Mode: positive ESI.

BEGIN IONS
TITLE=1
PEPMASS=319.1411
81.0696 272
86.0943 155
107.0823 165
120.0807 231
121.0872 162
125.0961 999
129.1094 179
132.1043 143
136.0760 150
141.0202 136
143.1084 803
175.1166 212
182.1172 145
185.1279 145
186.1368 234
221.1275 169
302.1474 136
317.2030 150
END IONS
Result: Losses from the precursor: C6H8O6 to 143.1084. tR 2.6 min.

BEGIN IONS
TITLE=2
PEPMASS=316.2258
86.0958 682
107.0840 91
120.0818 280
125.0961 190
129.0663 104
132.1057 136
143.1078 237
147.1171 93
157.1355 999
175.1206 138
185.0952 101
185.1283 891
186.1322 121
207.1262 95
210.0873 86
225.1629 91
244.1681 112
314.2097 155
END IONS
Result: Likely formula C15H29N3O4 ([M+H]+, ion C15H30N3O4+). A better scan would help confirm this. (p = 0.70). tR 2.6 min.
Peaks:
185.1283: C9H17N2O2+
147.1171: C11H15+
143.1078: C8H15O2+
129.0663: C5H9N2O2+
125.0961: C8H13O+
120.0818: C8H10N+
107.0840: C8H11+
86.0958: C5H12N+
Candidates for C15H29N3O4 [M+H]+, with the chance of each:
Leu-Ala-Leu, CC(C)CC(N)C(=O)NC(C)C(=O)NC(CC(C)C)C(=O)O, p=11%
Ala-Ile-Ile, CCC(C)C(NC(=O)C(NC(=O)C(C)N)C(C)CC)C(=O)O, p=5%
Ala-Leu-Leu, CC(C)CC(NC(=O)C(CC(C)C)NC(=O)C(C)N)C(=O)O, p=4%
Ala-Ile-Leu, CCC(C)C(NC(=O)C(C)N)C(=O)NC(CC(C)C)C(=O)O, p=3%
Ala-Leu-Ile, CCC(C)C(NC(=O)C(CC(C)C)NC(=O)C(C)N)C(=O)O, p=3%
not listed, p=74%

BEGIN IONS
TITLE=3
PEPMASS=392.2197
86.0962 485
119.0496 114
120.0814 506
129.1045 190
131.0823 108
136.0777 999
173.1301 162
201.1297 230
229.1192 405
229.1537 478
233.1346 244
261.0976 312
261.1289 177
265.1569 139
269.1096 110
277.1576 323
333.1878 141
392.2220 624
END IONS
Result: Likely formula C20H29N3O5 ([M+H]+, ion C20H30N3O5+). A better scan would help confirm this. (p = 0.72). tR 2.6 min.
Peaks:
392.2220: precursor
261.1289: C19H17O+
233.1346: C18H17+
229.1537: C11H21N2O3+
229.1192: C10H17N2O4+
173.1301: C8H17N2O2+
131.0823: C5H11N2O2+
120.0814: C8H10N+
119.0496: C8H7O+
86.0962: C5H12N+
Candidates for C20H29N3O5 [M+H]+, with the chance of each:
Tyr-Pro-Ile, CCC(C)C(NC(=O)C1CCCN1C(=O)C(N)Cc1ccc(O)cc1)C(=O)O, p=6%
Tyr-Pro-Leu, CC(C)CC(NC(=O)C1CCCN1C(=O)C(N)Cc1ccc(O)cc1)C(=O)O, p=5%
not listed, p=89%

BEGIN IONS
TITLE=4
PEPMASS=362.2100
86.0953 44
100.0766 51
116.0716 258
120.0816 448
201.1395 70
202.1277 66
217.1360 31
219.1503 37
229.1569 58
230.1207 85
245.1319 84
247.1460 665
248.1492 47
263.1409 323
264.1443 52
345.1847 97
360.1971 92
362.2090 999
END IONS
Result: Tentatively Val-Phe-Pro, CC(C)C(N)C(=O)NC(Cc1ccccc1)C(=O)N1CCCC1C(=O)O or a related isomer (C19H27N3O4, [M+H]+). (p = 0.51). tR 2.6 min.
Peaks:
362.2090: precursor
247.1460: C14H19N2O2+
219.1503: C13H19N2O+
201.1395: C13H17N2+
120.0816: C8H10N+
116.0716: C5H10NO2+
100.0766: C5H10NO+
86.0953: C5H12N+

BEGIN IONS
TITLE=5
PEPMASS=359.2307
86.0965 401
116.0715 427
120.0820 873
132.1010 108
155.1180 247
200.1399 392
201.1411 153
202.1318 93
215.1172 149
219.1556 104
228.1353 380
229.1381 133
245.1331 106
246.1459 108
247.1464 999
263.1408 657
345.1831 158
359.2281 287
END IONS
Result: Likely formula C16H30N4O5 ([M+H]+, ion C16H31N4O5+). A better scan would help confirm this. (p = 0.88). tR 2.6 min.
Peaks:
359.2281: precursor
263.1408: C14H19N2O3+
247.1464: C14H19N2O2+
246.1459: C10H20N3O4+
228.1353: C10H18N3O3+
215.1172: C13H15N2O+
200.1399: C9H18N3O2+
155.1180: C8H15N2O+
132.1010: C6H14NO2+
120.0820: C8H10N+
116.0715: C5H10NO2+
86.0965: C5H12N+

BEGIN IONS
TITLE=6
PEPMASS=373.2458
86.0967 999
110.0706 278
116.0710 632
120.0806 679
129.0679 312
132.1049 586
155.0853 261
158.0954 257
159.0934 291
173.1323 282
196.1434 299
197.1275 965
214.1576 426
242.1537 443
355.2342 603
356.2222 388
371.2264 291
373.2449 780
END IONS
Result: Ion formula probably C17H33N4O5+. A better scan would help confirm this. (p = 0.85). tR 2.6 min.
Peaks:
373.2449: precursor
355.2342: C17H31N4O4+
242.1537: C16H20NO+
214.1576: C15H20N+
197.1275: C10H17N2O2+
196.1434: C10H18N3O+
173.1323: C13H17+
158.0954: C11H12N+
155.0853: C12H11+
120.0806: C8H10N+
116.0710: C5H10NO2+
110.0706: C5H8N3+
86.0967: C5H12N+
Candidates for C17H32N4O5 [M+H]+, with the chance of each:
Leu-Gln-Leu, CC(C)CC(N)C(=O)NC(CCC(N)=O)C(=O)NC(CC(C)C)C(=O)O, p=5%
Ile-Gln-Ile, CCC(C)C(N)C(=O)NC(CCC(N)=O)C(=O)NC(C(=O)O)C(C)CC, p=5%
Gln-Ile-Leu, CCC(C)C(NC(=O)C(N)CCC(N)=O)C(=O)NC(CC(C)C)C(=O)O, p=4%
Leu-Gln-Ile, CCC(C)C(NC(=O)C(CCC(N)=O)NC(=O)C(N)CC(C)C)C(=O)O, p=4%
Ile-Gln-Leu, CCC(C)C(N)C(=O)NC(CCC(N)=O)C(=O)NC(CC(C)C)C(=O)O, p=4%
not listed, p=78%

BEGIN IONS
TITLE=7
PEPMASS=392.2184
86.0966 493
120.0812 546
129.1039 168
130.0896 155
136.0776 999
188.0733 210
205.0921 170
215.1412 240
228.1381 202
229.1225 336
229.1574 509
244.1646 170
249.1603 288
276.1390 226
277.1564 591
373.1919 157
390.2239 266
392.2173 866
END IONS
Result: Likely formula C20H29N3O5 ([M+H]+, ion C20H30N3O5+). A better scan would help confirm this. (p = 0.74). tR 2.6 min.
Peaks:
392.2173: precursor
277.1564: C15H21N2O3+
276.1390: C19H18NO+
249.1603: C14H21N2O2+
244.1646: C11H22N3O3+
229.1574: C16H21O+
229.1225: C15H17O2+
228.1381: C15H18NO+
120.0812: C8H10N+
86.0966: C5H12N+
Candidates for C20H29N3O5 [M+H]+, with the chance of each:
Tyr-Pro-Ile, CCC(C)C(NC(=O)C1CCCN1C(=O)C(N)Cc1ccc(O)cc1)C(=O)O, p=6%
Tyr-Pro-Leu, CC(C)CC(NC(=O)C1CCCN1C(=O)C(N)Cc1ccc(O)cc1)C(=O)O, p=5%
not listed, p=89%

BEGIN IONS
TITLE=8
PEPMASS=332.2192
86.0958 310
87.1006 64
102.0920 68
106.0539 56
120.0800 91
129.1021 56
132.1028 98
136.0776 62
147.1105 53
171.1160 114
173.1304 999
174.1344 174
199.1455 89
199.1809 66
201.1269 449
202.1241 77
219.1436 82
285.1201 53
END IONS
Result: Likely formula C15H29N3O5 ([M+H]+, ion C15H30N3O5+). Much of the strong signal is not assigned to this ion. tR 2.6 min.

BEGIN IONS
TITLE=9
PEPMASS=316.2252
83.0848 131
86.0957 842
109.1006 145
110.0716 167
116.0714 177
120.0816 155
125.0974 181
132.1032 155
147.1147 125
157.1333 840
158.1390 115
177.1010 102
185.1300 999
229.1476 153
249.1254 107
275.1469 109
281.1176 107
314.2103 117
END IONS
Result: Ion formula probably C15H30N3O4+. A better scan would help confirm this. (p = 0.70). tR 2.6 min.
Peaks:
185.1300: C9H17N2O2+
157.1333: C8H17N2O+
132.1032: C6H14NO2+
125.0974: C8H13O+
120.0816: C8H10N+
116.0714: C5H10NO2+
110.0716: C5H8N3+
109.1006: C8H13+
86.0957: C5H12N+
83.0848: C6H11+
Candidates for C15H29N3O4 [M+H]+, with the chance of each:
Leu-Ala-Leu, CC(C)CC(N)C(=O)NC(C)C(=O)NC(CC(C)C)C(=O)O, p=10%
Ala-Ile-Ile, CCC(C)C(NC(=O)C(NC(=O)C(C)N)C(C)CC)C(=O)O, p=5%
Ala-Leu-Leu, CC(C)CC(NC(=O)C(CC(C)C)NC(=O)C(C)N)C(=O)O, p=3%
Ala-Ile-Leu, CCC(C)C(NC(=O)C(C)N)C(=O)NC(CC(C)C)C(=O)O, p=3%
Ala-Leu-Ile, CCC(C)C(NC(=O)C(CC(C)C)NC(=O)C(C)N)C(=O)O, p=3%
not listed, p=76%

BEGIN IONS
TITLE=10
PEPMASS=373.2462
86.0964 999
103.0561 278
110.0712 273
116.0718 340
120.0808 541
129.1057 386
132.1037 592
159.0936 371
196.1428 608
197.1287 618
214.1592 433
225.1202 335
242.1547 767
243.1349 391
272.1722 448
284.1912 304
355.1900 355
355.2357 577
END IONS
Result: Losses from the precursor: H2O to 355.2357. By mass alone: 116.0718 C5H10NO2+, 86.0964 C5H12N+. tR 2.6 min.

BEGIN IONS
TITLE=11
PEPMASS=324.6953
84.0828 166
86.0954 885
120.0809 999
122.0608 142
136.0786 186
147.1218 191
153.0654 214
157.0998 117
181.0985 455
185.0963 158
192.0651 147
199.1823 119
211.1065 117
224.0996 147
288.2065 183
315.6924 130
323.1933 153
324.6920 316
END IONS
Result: By mass alone: 86.0954 C5H12N+. tR 2.6 min.

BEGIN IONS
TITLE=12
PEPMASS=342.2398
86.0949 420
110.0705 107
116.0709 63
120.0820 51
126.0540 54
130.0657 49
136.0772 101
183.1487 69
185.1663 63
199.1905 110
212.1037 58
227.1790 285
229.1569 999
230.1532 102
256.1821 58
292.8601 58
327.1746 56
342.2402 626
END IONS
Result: Likely diprotin A, CCC(C)C(N)C(=O)N1CCCC1C(=O)NC(C(=O)O)C(C)CC or a close isomer (C17H31N3O4, [M+H]+). Class: Carboxylic acids and derivatives. (p = 0.86). tR 2.6 min.
Peaks:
342.2402: precursor
256.1821: C16H22N3+
230.1532: C15H20NO+
212.1037: C9H14N3O3+
185.1663: C10H21N2O+
183.1487: C10H19N2O+
136.0772: C8H10NO+
130.0657: C9H8N+
126.0540: C6H8NO2+
120.0820: C8H10N+
116.0709: C5H10NO2+
110.0705: C5H8N3+
86.0949: C5H12N+
Candidates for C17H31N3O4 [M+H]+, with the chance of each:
diprotin A, CCC(C)C(N)C(=O)N1CCCC1C(=O)NC(C(=O)O)C(C)CC, p=30%
Leu-Pro-Ile, CCC(C)C(NC(=O)C1CCCN1C(=O)C(N)CC(C)C)C(=O)O, p=6%
Ile-Pro-Leu, CCC(C)C(N)C(=O)N1CCCC1C(=O)NC(CC(C)C)C(=O)O, p=4%
Leu-Pro-Leu, CC(C)CC(N)C(=O)N1CCCC1C(=O)NC(CC(C)C)C(=O)O, p=3%
not listed, p=57%

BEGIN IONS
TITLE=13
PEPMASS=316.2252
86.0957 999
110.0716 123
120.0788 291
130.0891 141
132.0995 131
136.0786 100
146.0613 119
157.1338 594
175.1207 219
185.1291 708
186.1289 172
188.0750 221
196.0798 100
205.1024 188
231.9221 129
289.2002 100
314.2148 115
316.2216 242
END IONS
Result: Ion formula probably C15H30N3O4+. A better scan would help confirm this. (p = 0.65). tR 2.7 min.
Peaks:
186.1289: C13H16N+
185.1291: C9H17N2O2+
157.1338: C8H17N2O+
146.0613: C9H8NO+
110.0716: C5H8N3+
86.0957: C5H12N+
Candidates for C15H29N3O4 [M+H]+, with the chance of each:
Leu-Ala-Leu, CC(C)CC(N)C(=O)NC(C)C(=O)NC(CC(C)C)C(=O)O, p=10%
Ala-Ile-Ile, CCC(C)C(NC(=O)C(NC(=O)C(C)N)C(C)CC)C(=O)O, p=5%
Ala-Leu-Leu, CC(C)CC(NC(=O)C(CC(C)C)NC(=O)C(C)N)C(=O)O, p=3%
Ala-Ile-Leu, CCC(C)C(NC(=O)C(C)N)C(=O)NC(CC(C)C)C(=O)O, p=3%
Ala-Leu-Ile, CCC(C)C(NC(=O)C(CC(C)C)NC(=O)C(C)N)C(=O)O, p=3%
not listed, p=76%

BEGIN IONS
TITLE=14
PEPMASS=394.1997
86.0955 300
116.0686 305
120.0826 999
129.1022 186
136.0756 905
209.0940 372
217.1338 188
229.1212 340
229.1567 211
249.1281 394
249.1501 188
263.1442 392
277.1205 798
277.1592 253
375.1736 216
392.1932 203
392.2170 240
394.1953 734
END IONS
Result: Ion formula probably C19H28N3O6+. A better scan would help confirm this. (p = 0.70). tR 2.7 min.
Peaks:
394.1953: precursor
249.1501: C15H21O3+
249.1281: C18H17O+
229.1212: C15H17O2+
217.1338: C13H17N2O+
136.0756: C8H10NO+
129.1022: C6H13N2O+
86.0955: C5H12N+
Candidates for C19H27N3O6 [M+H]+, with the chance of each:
Leu-Asp-Phe, CC(C)CC(N)C(=O)NC(CC(=O)O)C(=O)NC(Cc1ccccc1)C(=O)O, p=9%
Asp-Leu-Phe, CC(C)CC(NC(=O)C(N)CC(=O)O)C(=O)NC(Cc1ccccc1)C(=O)O, p=6%
Ile-Asp-Phe, CCC(C)C(N)C(=O)NC(CC(=O)O)C(=O)NC(Cc1ccccc1)C(=O)O, p=4%
Asp-Ile-Phe, CCC(C)C(NC(=O)C(N)CC(=O)O)C(=O)NC(Cc1ccccc1)C(=O)O, p=4%
not listed, p=77%

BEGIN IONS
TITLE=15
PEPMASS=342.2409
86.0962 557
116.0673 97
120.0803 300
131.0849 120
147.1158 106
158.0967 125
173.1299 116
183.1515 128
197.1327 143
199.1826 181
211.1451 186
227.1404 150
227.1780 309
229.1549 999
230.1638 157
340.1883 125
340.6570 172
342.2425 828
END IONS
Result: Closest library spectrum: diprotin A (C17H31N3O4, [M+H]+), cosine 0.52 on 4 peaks; too weak to name it. By mass alone: 158.0967 C11H12N+, 86.0962 C5H12N+. tR 2.7 min.

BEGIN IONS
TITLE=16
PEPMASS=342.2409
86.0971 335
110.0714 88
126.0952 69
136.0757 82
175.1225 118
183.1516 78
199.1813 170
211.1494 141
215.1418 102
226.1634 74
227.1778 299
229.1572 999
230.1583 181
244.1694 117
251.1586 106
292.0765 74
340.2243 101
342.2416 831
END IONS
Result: Likely formula C17H31N3O4 ([M+H]+, ion C17H32N3O4+). A better scan would help confirm this. (p = 0.87). tR 2.7 min.
Peaks:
342.2416: precursor
244.1694: C16H22NO+
215.1418: C15H19O+
211.1494: C16H19+
199.1813: C11H23N2O+
175.1225: C11H15N2+
136.0757: C8H10NO+
110.0714: C5H8N3+
86.0971: C5H12N+
Candidates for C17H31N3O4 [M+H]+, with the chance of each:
diprotin A, CCC(C)C(N)C(=O)N1CCCC1C(=O)NC(C(=O)O)C(C)CC, p=31%
Ile-Pro-Leu, CCC(C)C(N)C(=O)N1CCCC1C(=O)NC(CC(C)C)C(=O)O, p=4%
Leu-Pro-Ile, CCC(C)C(NC(=O)C1CCCN1C(=O)C(N)CC(C)C)C(=O)O, p=4%
not listed, p=61%

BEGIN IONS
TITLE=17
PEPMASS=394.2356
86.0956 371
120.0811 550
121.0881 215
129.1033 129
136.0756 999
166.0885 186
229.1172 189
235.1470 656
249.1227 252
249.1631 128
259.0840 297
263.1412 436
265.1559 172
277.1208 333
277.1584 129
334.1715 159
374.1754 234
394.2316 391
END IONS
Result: Ion formula C20H32N3O5+; adduct and structure open. A better scan would help confirm this. (p = 0.96). tR 2.7 min.
Peaks:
394.2316: precursor
249.1631: C19H21+
249.1227: C13H17N2O3+
235.1470: C18H19+
229.1172: C10H17N2O4+
136.0756: C8H10NO+
129.1033: C6H13N2O+
120.0811: C8H10N+
86.0956: C5H12N+
Candidates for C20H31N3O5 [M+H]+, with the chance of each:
Tyr-Val-Leu, CC(C)CC(NC(=O)C(NC(=O)C(N)Cc1ccc(O)cc1)C(C)C)C(=O)O, p=17%
Tyr-Leu-Val, CC(C)CC(NC(=O)C(N)Cc1ccc(O)cc1)C(=O)NC(C(=O)O)C(C)C, p=7%
Tyr-Val-Ile, CCC(C)C(NC(=O)C(NC(=O)C(N)Cc1ccc(O)cc1)C(C)C)C(=O)O, p=7%
Val-Tyr-Ile, CCC(C)C(NC(=O)C(Cc1ccc(O)cc1)NC(=O)C(N)C(C)C)C(=O)O, p=4%
not listed, p=65%

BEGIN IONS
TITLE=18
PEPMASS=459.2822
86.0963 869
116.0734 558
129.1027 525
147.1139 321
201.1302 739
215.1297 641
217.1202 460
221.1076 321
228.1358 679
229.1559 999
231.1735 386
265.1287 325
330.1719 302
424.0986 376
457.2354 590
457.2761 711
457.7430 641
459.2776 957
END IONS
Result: Likely formula C21H38N4O7 ([M+H]+, ion C21H39N4O7+). A better scan would help confirm this. (p = 0.88). tR 2.7 min.
Peaks:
459.2776: precursor
330.1719: C19H24NO4+
265.1287: C11H21O7+
231.1735: C16H23O+
229.1559: C11H21N2O3+
221.1076: C15H13N2+
147.1139: C6H15N2O2+
129.1027: C6H13N2O+
86.0963: C5H12N+

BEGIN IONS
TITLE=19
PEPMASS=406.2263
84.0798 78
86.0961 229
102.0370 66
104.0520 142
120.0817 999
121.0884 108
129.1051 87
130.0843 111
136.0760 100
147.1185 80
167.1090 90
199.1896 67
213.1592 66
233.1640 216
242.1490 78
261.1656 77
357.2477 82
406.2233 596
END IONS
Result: By mass alone: 86.0961 C5H12N+, 84.0798 C5H10N+. tR 2.7 min.

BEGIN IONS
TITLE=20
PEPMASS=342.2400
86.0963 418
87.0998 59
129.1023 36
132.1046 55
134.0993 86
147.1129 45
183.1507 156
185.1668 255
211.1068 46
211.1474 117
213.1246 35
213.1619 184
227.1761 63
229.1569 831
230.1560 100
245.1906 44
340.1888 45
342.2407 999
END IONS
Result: Tentatively diprotin A, CCC(C)C(N)C(=O)N1CCCC1C(=O)NC(C(=O)O)C(C)CC or a related isomer (C17H31N3O4, [M+H]+). Class: Carboxylic acids and derivatives. (p = 0.60). tR 2.8 min.
Peaks:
342.2407: precursor
230.1560: C15H20NO+
227.1761: C12H23N2O2+
213.1619: C16H21+
213.1246: C10H17N2O3+
211.1474: C16H19+
211.1068: C10H15N2O3+
183.1507: C10H19N2O+
147.1129: C6H15N2O2+
129.1023: C6H13N2O+
86.0963: C5H12N+
Candidates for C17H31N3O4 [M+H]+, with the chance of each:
diprotin A, CCC(C)C(N)C(=O)N1CCCC1C(=O)NC(C(=O)O)C(C)CC, p=15%
not listed, p=85%

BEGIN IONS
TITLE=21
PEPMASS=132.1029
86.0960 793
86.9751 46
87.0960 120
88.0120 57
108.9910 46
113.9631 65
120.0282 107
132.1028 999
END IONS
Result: Likely formula C6H13NO2 ([M+H]+, ion C6H14NO2+). Class: Carboxylic acids and derivatives. A better scan would help confirm this. (p = 0.87). tR 2.8 min.
Peaks:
132.1028: precursor
86.0960: C5H12N+
Candidates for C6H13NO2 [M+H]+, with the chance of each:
Leucine, CC(C)CC(N)C(=O)O, p=10%
Isoleucine, CCC(C)C(N)C(=O)O, p=4%
not listed, p=86%

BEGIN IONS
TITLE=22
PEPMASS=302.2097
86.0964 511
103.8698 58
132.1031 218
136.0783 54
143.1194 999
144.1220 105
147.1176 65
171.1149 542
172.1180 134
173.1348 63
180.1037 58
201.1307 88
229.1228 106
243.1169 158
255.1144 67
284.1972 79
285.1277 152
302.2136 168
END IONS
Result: Ion formula probably C14H28N3O4+. A better scan would help confirm this. (p = 0.72). tR 2.8 min.
Peaks:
284.1972: C14H26N3O3+
171.1149: C13H15+
147.1176: C11H15+
143.1194: C7H15N2O+
132.1031: C6H14NO2+
86.0964: C5H12N+
Candidates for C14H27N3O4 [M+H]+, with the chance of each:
Gly-Leu-Leu, CC(C)CC(NC(=O)C(CC(C)C)NC(=O)CN)C(=O)O, p=13%
Gly-Ile-Leu, CCC(C)C(NC(=O)CN)C(=O)NC(CC(C)C)C(=O)O, p=7%
Gly-Leu-Ile, CCC(C)C(NC(=O)C(CC(C)C)NC(=O)CN)C(=O)O, p=5%
Gly-Ile-Ile, CCC(C)C(NC(=O)C(NC(=O)CN)C(C)CC)C(=O)O, p=4%
CC(C)CC(N)C(=O)NCC(=O)NC(CC(C)C)C(=O)O, p=4%
not listed, p=67%

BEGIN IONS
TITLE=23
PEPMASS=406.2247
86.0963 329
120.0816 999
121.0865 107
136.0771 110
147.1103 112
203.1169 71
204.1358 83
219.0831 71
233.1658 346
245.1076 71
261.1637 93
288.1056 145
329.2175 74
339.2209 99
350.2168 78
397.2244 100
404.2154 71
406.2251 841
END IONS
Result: By mass alone: 86.0963 C5H12N+. tR 2.8 min.

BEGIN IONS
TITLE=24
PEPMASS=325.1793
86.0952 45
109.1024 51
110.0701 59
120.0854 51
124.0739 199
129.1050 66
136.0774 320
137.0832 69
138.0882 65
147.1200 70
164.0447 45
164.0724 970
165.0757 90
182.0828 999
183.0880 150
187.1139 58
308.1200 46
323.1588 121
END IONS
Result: Ion formula probably C16H25N2O5+. The call may need more than this one scan. tR 2.8 min.

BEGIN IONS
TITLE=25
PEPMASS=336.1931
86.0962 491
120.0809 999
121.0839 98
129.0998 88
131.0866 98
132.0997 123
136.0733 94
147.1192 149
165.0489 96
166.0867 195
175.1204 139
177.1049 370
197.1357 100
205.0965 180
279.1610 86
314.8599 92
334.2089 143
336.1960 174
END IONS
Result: Likely formula C17H25N3O4 ([M+H]+, ion C17H26N3O4+). A better scan would help confirm this. (p = 0.85). tR 2.8 min.
Peaks:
279.1610: C16H23O4+
205.0965: C11H13N2O2+
166.0867: C9H12NO2+
131.0866: C10H11+
120.0809: C8H10N+
86.0962: C5H12N+
Candidates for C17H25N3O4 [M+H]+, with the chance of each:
Gly-Leu-Phe, CC(C)CC(NC(=O)CN)C(=O)NC(Cc1ccccc1)C(=O)O, p=16%
Gly-Ile-Phe, CCC(C)C(NC(=O)CN)C(=O)NC(Cc1ccccc1)C(=O)O, p=6%
Leu-Gly-Phe, CC(C)CC(N)C(=O)NCC(=O)NC(Cc1ccccc1)C(=O)O, p=5%
Ile-Gly-Phe, CCC(C)C(N)C(=O)NCC(=O)NC(Cc1ccccc1)C(=O)O, p=3%
not listed, p=70%

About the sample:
Organism: Mus musculus
MS platform: maXis
Preparation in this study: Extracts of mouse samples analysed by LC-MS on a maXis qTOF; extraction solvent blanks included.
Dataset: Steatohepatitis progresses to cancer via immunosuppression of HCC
Tags: HCC, NAFLD, NASH
Accession: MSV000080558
